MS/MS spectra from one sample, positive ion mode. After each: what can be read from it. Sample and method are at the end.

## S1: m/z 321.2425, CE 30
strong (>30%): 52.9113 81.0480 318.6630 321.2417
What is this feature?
Best ion formula, uncertain: C20H33O3+. This scan alone may not settle the call. Much of the strong signal is not assigned to this ion. The spectrum may be mixed. Elutes at 2.5 min.

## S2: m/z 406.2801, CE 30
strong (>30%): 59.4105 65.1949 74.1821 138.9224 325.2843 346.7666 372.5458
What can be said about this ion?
Best ion formula, uncertain: C20H40NO7+. This scan alone may not settle the call. Much of the strong signal is not assigned to this ion. The spectrum may be mixed. Elutes at 2.5 min.

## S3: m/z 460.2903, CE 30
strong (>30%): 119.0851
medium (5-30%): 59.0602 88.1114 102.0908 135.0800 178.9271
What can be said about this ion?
Fragments with one fitting formula: 135.0800 C9H11O+, 119.0851 C9H11+, 102.0908 C5H12NO+, 59.0602 C2H7N2+. The spectrum may be mixed. Elutes at 2.5 min.

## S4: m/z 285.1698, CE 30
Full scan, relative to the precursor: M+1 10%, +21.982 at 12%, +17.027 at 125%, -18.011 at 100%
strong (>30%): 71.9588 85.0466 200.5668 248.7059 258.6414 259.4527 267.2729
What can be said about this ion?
Best ion formula, uncertain: C15H25O5+. This scan alone may not settle the call. Much of the strong signal is not assigned to this ion. Elutes at 2.5 min.

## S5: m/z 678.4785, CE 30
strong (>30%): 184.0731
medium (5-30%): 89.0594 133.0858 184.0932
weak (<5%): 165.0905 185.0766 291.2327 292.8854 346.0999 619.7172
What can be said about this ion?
Fragments with one fitting formula: 133.0858 C6H13O3+, 89.0594 C4H9O2+. The spectrum may be mixed. Elutes at 2.5 min.

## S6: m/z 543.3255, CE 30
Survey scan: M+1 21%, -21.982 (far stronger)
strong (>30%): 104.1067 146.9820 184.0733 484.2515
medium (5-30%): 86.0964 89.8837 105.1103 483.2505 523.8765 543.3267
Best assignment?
Likely the lipid LPC 18:2 (C26H50NO7P, [M+Na]+). What was isolated is the M+1 isotope of that ion. Confidence 0.87. Elutes at 2.5 min.

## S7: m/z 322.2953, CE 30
strong (>30%): 57.0699 [C4H9+] 71.0855 [C5H11+] 85.1009 [C6H13+] 89.0596 223.9629
Identity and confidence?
C17H40NO4+; most likely C17H36O4 as [M+NH4]+. No structure assigned. Class: Organooxygen compounds. Confidence 0.79. The spectrum may be mixed. Elutes at 2.5 min.
Candidates for C17H36O4 [M+NH4]+, with the chance of each: 2-[2-(2-undecoxyethoxy)ethoxy]ethanol, CCCCCCCCCCCOCCOCCOCCO: 0.28; 2-[2-[2-(8-methyldecoxy)ethoxy]ethoxy]ethanol, CCC(C)CCCCCCCOCCOCCOCCO: 0.12; 2-[2-[2-(4-methyldecoxy)ethoxy]ethoxy]ethanol, CCCCCCC(C)CCCOCCOCCOCCO: 0.04; 2-[2-[2-(9-methyldecoxy)ethoxy]ethoxy]ethanol, CC(C)CCCCCCCCOCCOCCOCCO: 0.04; not listed: 0.52

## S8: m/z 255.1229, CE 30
strong (>30%): 109.1015 [C8H13+] 111.0441 [C6H7O2+] 123.0806 [C8H11O+] 151.1109 [C10H15O+] 195.1382 204.8097 219.1024
Identity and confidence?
Best ion formula, uncertain: C13H19O5+. This scan alone may not settle the call. Confidence 0.88. The spectrum may be mixed. Elutes at 2.5 min.

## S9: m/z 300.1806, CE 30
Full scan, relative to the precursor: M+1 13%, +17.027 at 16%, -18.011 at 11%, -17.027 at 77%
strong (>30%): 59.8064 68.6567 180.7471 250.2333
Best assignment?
Best ion formula, uncertain: C15H26NO5+. This scan alone may not settle the call. Much of the strong signal is not assigned to this ion. Elutes at 2.5 min.

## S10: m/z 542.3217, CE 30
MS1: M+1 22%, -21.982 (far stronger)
strong (>30%): 104.1067 [C5H14NO+] 483.2480 [C23H41NaO7P+ loss of C3H9N]
medium (5-30%): 86.0962 [C5H12N+] 89.0595 146.9816 [C2H5NaO4P+] 337.2732 [C21H37O3+] 484.2489 542.3214 [C26H50NNaO7P+ (precursor)]
weak (<5%): 133.0861 184.0733
Which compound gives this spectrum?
C26H50NNaO7P+; most likely C26H50NO7P as [M+Na]+. No structure assigned. Class: Glycerophospholipids. Confidence 0.97. Elutes at 2.5 min.

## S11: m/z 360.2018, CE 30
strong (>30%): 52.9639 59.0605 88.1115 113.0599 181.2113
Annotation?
Best ion formula, uncertain: C17H30NO7+. This scan alone may not settle the call. Much of the strong signal is not assigned to this ion. The spectrum may be mixed. Elutes at 2.5 min.

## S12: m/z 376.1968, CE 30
strong (>30%): 53.0200 73.0716 76.0817 88.1117 97.0650 [C6H9O+] 99.0438 [C5H7O2+] 101.0597 [C5H9O2+] 113.0598 [C6H9O2+] 115.0757 [C6H11O2+] 349.9518
What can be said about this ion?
Best ion formula, uncertain: C17H30NO8+. Confidence 0.85. The spectrum may be mixed. Elutes at 2.5 min.

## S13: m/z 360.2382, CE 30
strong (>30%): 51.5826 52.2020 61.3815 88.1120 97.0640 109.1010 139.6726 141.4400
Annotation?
Best ion formula, uncertain: C18H34NO6+. This scan alone may not settle the call. Much of the strong signal is not assigned to this ion. The spectrum may be mixed. Elutes at 2.5 min.

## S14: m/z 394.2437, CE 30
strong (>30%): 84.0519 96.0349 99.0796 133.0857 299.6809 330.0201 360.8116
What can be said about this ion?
Best ion formula, uncertain: C18H36NO8+. Another ion of the same compound would help confirm this. The spectrum may be mixed. Elutes at 2.5 min.

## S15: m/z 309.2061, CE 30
strong (>30%): 109.1010 [C8H13+] 123.1162 [C9H15+] 129.1648
Which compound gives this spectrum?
Best ion formula, uncertain: C18H29O4+. Confidence 0.72. The spectrum may be mixed. Elutes at 2.5 min.
Candidates for C18H28O4 [M+H]+, with the chance of each: 4-hydroxy-6-(4-methyl-2-oxododecyl)pyran-2-one, CCCCCCCCC(C)CC(=O)Cc1cc(O)cc(=O)o1: 0.26; 4-hydroxy-6-(2-oxotridecyl)pyran-2-one, CCCCCCCCCCCC(=O)Cc1cc(O)cc(=O)o1: 0.20; CC(C)=CCCC(C)=CCCC(C)=CCOC(=O)CC(=O)O: 0.07; not listed: 0.47

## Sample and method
Species: Caenorhabditis elegans
MS platform: Thermo Orbitrap ID-X Tribrid
Run details: time: day 1 adult; medium: NGM plates with OP50, 51 mM NaCl; material: whole worms (day 1 adults); method: positive mode lipidomics, C18; genotype: osm-8(dr170) ptr-23(dr180) double mutant; sample source: C.Elegans tissue
Title: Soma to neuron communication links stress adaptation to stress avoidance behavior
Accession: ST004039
